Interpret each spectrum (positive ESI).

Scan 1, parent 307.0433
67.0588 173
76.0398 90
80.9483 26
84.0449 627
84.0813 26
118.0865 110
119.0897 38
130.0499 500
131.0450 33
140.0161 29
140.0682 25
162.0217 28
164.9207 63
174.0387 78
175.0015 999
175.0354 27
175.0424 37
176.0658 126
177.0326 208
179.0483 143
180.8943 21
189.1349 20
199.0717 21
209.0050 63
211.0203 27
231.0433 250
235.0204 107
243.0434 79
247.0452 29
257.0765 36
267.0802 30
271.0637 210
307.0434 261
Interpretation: Neutral losses: C5H8O4 to 175.0015. Low-mass fragments fit 130.0499 C5H8NO3+, 84.0449 C4H6NO+, 76.0398 C2H6NO2+. Possible markers: 84.0449 (glutamate or glutamine fragment). Ranked ion formulas (unconfirmed): C8H12N4O7P+ 0.21. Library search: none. tR 60 s.

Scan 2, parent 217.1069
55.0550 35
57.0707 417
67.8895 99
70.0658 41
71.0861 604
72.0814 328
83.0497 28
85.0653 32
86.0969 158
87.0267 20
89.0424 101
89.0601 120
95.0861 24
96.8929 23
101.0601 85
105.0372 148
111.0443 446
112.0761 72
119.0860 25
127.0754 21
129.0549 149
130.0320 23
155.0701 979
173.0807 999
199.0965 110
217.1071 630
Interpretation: Neutral losses: H2O to 199.0965. Low-mass fragments fit 155.0701 C8H11O3+, 129.0549 C6H9O3+, 112.0761 C6H10NO+, 111.0443 C6H7O2+, 101.0601 C5H9O2+, 89.0601 C4H9O2+, 86.0969 C5H12N+, 72.0814 C4H10N+, 71.0861 C5H11+. Possible markers: 86.0969 (leucine or isoleucine immonium). Formula: undetermined. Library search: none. tR 74 s.

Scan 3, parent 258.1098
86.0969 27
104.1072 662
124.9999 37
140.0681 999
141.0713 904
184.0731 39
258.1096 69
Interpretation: Ion formula C8H21NO6P+; adduct and structure open. Class: Glycerophospholipids. tR 57 s.
Peak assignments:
- m/z 104.1072 C5H14NO+
- m/z 258.1096 C8H21NO6P+ (precursor)

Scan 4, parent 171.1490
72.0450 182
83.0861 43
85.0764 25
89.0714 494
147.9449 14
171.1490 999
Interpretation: C9H19N2O+; most likely C9H18N2O as [M+H]+. No structure assigned. tR 67 s.
Candidates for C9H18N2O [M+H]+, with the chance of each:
- 0.14 3-Cyclohexyl-1,1-dimethylurea, CN(C)C(=O)NC1CCCCC1
- 0.86 other
Peak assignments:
- m/z 72.0450 C3H6NO+
- m/z 83.0861 C6H11+
- m/z 85.0764 C4H9N2+
- m/z 89.0714 C3H9N2O+
- m/z 171.1490 C9H19N2O+ (precursor)

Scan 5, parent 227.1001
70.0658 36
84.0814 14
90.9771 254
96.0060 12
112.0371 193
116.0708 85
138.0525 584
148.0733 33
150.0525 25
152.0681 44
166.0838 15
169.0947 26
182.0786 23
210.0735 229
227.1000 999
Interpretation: Neutral losses: NH3 to 210.0735. Low-mass fragments fit 116.0708 C5H10NO2+. Formula: undetermined. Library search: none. tR 58 s.

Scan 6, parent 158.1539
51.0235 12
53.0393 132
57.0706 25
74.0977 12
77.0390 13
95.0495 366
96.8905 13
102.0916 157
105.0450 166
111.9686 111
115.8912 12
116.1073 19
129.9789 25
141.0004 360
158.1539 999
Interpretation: C9H20NO+; most likely C9H19NO as [M+H]+. No structure assigned. tR 48 s.

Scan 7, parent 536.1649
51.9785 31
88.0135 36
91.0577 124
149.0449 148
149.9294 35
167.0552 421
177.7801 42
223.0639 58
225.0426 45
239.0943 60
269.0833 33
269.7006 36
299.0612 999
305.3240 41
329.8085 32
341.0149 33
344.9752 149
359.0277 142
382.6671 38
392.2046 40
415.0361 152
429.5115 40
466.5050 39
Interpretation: Likely siloxane background ion. tR 43 s.

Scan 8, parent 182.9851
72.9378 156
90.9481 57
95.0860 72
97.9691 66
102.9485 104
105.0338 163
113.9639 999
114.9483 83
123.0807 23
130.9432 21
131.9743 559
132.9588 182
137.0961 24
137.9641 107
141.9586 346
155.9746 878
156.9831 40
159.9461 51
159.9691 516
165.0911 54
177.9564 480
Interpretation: Likely inorganic or metal-containing ion. tR 77 s.

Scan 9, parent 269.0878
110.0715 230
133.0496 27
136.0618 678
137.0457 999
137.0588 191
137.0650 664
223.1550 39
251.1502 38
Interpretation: Likely Inosine, O=c1nc[nH]c2c1ncn2C1OC(CO)C(O)C1O (C10H12N4O5, [M+H]+). Class: Purine nucleosides. tR 74 s.
Candidates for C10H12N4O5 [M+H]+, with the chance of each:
- 0.81 Inosine, O=c1nc[nH]c2c1ncn2C1OC(CO)C(O)C1O
- 0.07 Allopurinol riboside, OCC1OC(n2ncc3c(O)ncnc32)C(O)C1O
- 0.12 other
Peak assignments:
- m/z 110.0715 C5H8N3+
- m/z 137.0457 C5H5N4O+ (*n1cnc2c(=O)nc[nH]c21)
- m/z 137.0588 C6H7N3O+•

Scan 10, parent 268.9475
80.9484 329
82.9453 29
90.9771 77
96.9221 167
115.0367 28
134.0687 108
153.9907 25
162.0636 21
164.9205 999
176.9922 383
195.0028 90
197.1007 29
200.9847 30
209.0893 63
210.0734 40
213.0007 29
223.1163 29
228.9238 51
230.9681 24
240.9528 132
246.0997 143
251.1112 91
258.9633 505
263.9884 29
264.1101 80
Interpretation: Likely inorganic or metal-containing ion. tR 51 s.

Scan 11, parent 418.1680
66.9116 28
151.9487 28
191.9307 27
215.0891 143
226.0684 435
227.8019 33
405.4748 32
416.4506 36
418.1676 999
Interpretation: C16H29NNaO10+; most likely C16H29NO10 as [M+Na]+. No structure assigned. Another ion of the same compound would help confirm this. tR 74 s.
Peak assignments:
- m/z 215.0891 C8H16NaO5+
- m/z 226.0684 C8H13NNaO5+
- m/z 418.1676 C16H29NNaO10+ (precursor)

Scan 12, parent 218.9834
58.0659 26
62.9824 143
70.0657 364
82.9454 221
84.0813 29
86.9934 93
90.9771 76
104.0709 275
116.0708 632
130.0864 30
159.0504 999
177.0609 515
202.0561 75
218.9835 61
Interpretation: Formula: undetermined. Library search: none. tR 51 s.

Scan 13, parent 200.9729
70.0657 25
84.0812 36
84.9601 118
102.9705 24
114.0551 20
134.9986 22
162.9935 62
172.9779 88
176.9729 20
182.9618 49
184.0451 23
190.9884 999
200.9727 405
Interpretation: Probably not a sample metabolite as such: calcium adduct ion, CaC8H3NO3+. tR 51 s.

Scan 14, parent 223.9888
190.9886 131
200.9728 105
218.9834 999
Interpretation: Likely metal adduct ion. tR 51 s.

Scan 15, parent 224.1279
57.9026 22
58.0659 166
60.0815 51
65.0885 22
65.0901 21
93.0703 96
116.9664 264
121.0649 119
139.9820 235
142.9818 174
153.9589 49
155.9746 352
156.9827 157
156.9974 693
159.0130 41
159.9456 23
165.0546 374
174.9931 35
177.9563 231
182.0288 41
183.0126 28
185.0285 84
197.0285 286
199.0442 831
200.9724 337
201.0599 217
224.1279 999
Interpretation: Best ion formula, uncertain: C12H18NO3+. The call may need more than this one scan. Much of the strong signal is not assigned to this ion. tR 43 s.

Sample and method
Study organism: Bathymodiolus antarcticus|1684310
Mass spectrometer: Q Exactive
Preparation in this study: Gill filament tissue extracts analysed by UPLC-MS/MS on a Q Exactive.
Study design: Spatial metabolomics of deep-sea mussel gill tissue hosting intracellular symbiotic bacteria. The UPLC-MS/MS assay profiles gill filament extracts from several Bathymodiolus and related mussel species, alongside blanks.
Material: gill filament
Data set: MetaboLights MTBLS746 - GNPS Spatial metabolomics of in situ, host-microbe interactions (UPLC-MS/MS assay)
